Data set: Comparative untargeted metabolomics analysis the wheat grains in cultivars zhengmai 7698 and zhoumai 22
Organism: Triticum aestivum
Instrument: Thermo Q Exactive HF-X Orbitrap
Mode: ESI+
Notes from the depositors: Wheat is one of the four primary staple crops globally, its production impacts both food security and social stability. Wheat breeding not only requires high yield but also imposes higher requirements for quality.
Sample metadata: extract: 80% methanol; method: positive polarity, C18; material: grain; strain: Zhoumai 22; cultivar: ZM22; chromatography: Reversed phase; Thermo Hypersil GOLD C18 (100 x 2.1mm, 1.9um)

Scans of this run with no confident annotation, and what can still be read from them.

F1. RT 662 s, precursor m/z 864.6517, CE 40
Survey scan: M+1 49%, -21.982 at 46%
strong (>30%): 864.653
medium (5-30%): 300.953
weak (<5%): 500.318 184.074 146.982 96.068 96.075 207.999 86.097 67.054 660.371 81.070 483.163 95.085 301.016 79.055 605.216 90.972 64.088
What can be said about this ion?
Fragments with one fitting formula: 86.097 C5H12N+, 81.070 C6H9+, 79.055 C6H7+, 67.054 C5H7+.

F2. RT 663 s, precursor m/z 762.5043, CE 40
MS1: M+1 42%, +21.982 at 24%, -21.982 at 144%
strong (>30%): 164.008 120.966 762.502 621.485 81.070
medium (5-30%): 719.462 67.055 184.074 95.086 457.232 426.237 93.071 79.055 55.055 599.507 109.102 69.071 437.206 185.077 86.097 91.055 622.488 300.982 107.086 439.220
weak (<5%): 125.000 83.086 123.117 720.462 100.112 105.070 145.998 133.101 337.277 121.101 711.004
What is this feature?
Composition C41H74NNaO8P+; not identified further. This scan alone may not settle the call.
Assigned peaks: 55.055 C4H7+; 67.055 C5H7+; 69.071 C5H9+; 79.055 C6H7+; 81.070 C6H9+; 83.086 C6H11+; 86.097 C5H12N+; 91.055 C7H7+; 93.071 C7H9+; 95.086 C7H11+; 100.112 C6H14N+; 107.086 C8H11+; 109.102 C8H13+; 123.117 C9H15+; 164.008 C2H8NNaO4P+; 437.206 C21H35NaO6P+; 457.232 C21H39NaO7P+; 599.507 C39H67O4+; 621.485 C39H66NaO4+; 719.462 C39H69NaO8P+ (C2H5N lost); 720.462 C38H68NNaO8P+ (C3H6 lost); 762.502 C41H74NNaO8P+ precursor

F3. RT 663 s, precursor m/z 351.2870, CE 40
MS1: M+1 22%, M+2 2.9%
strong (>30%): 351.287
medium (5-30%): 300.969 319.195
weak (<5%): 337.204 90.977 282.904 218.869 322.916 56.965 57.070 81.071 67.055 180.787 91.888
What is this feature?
Fragments with one fitting formula: 81.071 C6H9+, 67.055 C5H7+, 57.070 C4H9+.

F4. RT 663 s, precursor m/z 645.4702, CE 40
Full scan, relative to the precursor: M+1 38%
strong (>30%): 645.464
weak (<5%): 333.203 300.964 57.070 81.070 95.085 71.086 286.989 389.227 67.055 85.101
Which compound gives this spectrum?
Fragments with one fitting formula: 95.085 C7H11+, 85.101 C6H13+, 81.070 C6H9+, 71.086 C5H11+, 67.055 C5H7+, 57.070 C4H9+.

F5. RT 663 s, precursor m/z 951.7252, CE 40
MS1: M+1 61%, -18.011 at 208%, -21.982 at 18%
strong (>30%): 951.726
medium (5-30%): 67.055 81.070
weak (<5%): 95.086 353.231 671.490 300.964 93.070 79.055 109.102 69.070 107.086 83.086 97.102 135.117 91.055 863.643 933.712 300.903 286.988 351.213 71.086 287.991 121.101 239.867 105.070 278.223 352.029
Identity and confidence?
Best ion formula, uncertain: C57H100NaO9+.
Assigned peaks: 67.055 C5H7+; 69.070 C5H9+; 71.086 C5H11+; 79.055 C6H7+; 81.070 C6H9+; 83.086 C6H11+; 91.055 C7H7+; 93.070 C7H9+; 95.086 C7H11+; 97.102 C7H13+; 105.070 C8H9+; 107.086 C8H11+; 109.102 C8H13+; 121.101 C9H13+; 135.117 C10H15+; 351.213 C27H27+; 353.231 C18H34NaO5+; 863.643 C52H88NaO8+ (C5H12O lost); 951.726 C57H100NaO9+ precursor

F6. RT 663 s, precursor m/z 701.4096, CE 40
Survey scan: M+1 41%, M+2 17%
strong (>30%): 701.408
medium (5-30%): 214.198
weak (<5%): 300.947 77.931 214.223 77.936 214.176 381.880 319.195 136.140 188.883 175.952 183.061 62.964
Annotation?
Composition C42H63KO4P+; not identified further. This ion alone may not settle the call.

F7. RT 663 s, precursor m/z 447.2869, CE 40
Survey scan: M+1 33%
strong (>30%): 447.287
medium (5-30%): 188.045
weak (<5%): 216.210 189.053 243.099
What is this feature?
Ion C28H40NaO3+, likely [M+Na]+ of C28H40O3; structure open. Likely class: Prenol lipids.
Ranked candidates for C28H40O3 [M+Na]+: COC1=CC(=O)C(C)=C(CC=C(C)CCC=C(C)CCC=C(C)CCC=C(C)C)C1=O, p=0.26; not listed, p=0.74
Assigned peaks: 188.045 C9H9NaO3+•; 189.053 C9H10NaO3+; 243.099 C13H16NaO3+; 447.287 C28H40NaO3+ precursor

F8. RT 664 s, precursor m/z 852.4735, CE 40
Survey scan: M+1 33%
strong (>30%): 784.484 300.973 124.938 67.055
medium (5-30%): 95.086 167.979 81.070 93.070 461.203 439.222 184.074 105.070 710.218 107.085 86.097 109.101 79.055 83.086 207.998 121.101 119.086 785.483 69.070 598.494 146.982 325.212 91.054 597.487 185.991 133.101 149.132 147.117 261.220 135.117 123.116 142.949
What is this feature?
Fragments with one fitting formula: 147.117 C11H15+, 135.117 C10H15+, 133.101 C10H13+, 119.086 C9H11+, 109.101 C8H13+, 107.085 C8H11+, 105.070 C8H9+, 95.086 C7H11+, 93.070 C7H9+, 91.054 C7H7+, 86.097 C5H12N+, 83.086 C6H11+, 81.070 C6H9+, 79.055 C6H7+, 69.070 C5H9+.

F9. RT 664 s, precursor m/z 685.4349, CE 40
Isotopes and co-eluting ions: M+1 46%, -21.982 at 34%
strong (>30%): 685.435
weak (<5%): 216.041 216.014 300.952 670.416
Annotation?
Composition C42H63NaO4P+; not identified further. This ion alone may not settle the call.

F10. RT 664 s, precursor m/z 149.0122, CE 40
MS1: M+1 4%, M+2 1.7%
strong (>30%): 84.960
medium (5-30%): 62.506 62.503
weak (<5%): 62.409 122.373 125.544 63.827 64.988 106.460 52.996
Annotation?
Probably not a sample metabolite as such: calcium adduct ion, CaC3H9O4+. This scan alone may not settle the call.

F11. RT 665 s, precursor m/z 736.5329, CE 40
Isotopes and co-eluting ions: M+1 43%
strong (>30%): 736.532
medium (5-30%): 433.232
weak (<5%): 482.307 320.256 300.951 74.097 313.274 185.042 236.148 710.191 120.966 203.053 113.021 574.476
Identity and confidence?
Ion C40H75NNaO9+, likely [M+Na]+ of C40H75NO9; structure open.
Assigned peaks: 74.097 C4H12N+; 113.021 C3H6NaO3+; 185.042 C6H10NaO5+; 203.053 C6H12NaO6+; 313.274 C19H37O3+; 320.256 C18H35NNaO2+; 433.232 C20H35NO9+•; 736.532 C40H75NNaO9+ precursor

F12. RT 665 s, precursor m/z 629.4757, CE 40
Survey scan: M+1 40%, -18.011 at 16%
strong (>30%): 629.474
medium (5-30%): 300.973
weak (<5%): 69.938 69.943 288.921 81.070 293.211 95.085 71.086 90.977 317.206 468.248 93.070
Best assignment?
Composition C37H66NaO6+; not identified further. This scan alone may not settle the call.

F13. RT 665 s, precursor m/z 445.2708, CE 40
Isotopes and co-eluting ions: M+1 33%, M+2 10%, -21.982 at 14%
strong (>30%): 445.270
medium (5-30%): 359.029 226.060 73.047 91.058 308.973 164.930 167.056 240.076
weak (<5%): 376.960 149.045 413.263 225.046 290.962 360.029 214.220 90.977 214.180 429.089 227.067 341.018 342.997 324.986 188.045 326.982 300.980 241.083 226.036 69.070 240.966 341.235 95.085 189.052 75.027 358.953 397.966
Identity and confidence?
Likely siloxane background ion.

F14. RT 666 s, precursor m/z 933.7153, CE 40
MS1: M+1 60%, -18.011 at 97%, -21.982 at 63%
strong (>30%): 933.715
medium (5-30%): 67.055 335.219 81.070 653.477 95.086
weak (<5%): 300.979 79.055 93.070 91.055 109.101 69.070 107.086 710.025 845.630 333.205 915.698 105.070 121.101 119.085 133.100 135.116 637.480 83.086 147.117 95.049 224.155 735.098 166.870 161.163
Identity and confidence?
Best ion formula, uncertain: C57H98NaO8+.
Assigned peaks: 67.055 C5H7+; 69.070 C5H9+; 79.055 C6H7+; 81.070 C6H9+; 83.086 C6H11+; 91.055 C7H7+; 93.070 C7H9+; 95.049 C6H7O+; 95.086 C7H11+; 105.070 C8H9+; 107.086 C8H11+; 109.101 C8H13+; 119.085 C9H11+; 121.101 C9H13+; 135.116 C10H15+; 147.117 C11H15+; 333.205 C18H30NaO4+; 335.219 C18H32NaO4+; 637.480 C39H66NaO5+; 653.477 C39H66NaO6+; 845.630 C52H86NaO7+ (C5H12O lost); 933.715 C57H98NaO8+ precursor

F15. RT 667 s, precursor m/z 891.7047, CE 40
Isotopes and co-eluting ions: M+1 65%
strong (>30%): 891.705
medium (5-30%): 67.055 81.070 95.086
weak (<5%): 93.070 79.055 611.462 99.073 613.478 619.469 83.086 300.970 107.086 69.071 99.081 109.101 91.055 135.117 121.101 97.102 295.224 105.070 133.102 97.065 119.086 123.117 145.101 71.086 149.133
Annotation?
Ion C55H96NaO7+, likely [M+Na]+ of C55H96O7; structure open.
Assigned peaks: 67.055 C5H7+; 69.071 C5H9+; 71.086 C5H11+; 79.055 C6H7+; 81.070 C6H9+; 83.086 C6H11+; 91.055 C7H7+; 93.070 C7H9+; 95.086 C7H11+; 97.065 C6H9O+; 97.102 C7H13+; 99.081 C6H11O+; 105.070 C8H9+; 107.086 C8H11+; 109.101 C8H13+; 119.086 C9H11+; 121.101 C9H13+; 123.117 C9H15+; 133.102 C10H13+; 135.117 C10H15+; 145.101 C11H13+; 149.133 C11H17+; 891.705 C55H96NaO7+ precursor

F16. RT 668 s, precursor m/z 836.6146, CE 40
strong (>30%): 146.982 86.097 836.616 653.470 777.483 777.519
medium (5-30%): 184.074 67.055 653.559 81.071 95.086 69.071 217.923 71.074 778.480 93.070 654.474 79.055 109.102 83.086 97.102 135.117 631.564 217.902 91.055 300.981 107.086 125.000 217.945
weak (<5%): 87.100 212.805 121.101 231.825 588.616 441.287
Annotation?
Likely the lipid PC 38:2 (C46H88NO8P, [M+Na]+). This ion alone may not settle the call. The spectrum may be mixed.
Assigned peaks: 67.055 C5H7+; 69.071 C5H9+; 79.055 C6H7+; 81.071 C6H9+; 83.086 C6H11+; 86.097 C5H12N+; 91.055 C7H7+; 93.070 C7H9+; 95.086 C7H11+; 97.102 C7H13+; 107.086 C8H11+; 109.102 C8H13+; 121.101 C9H13+; 135.117 C10H15+; 146.982 C2H5NaO4P+; 217.923 C3NaO8P+•; 631.564 C39H76NaO4+; 836.616 C46H88NNaO8P+ precursor
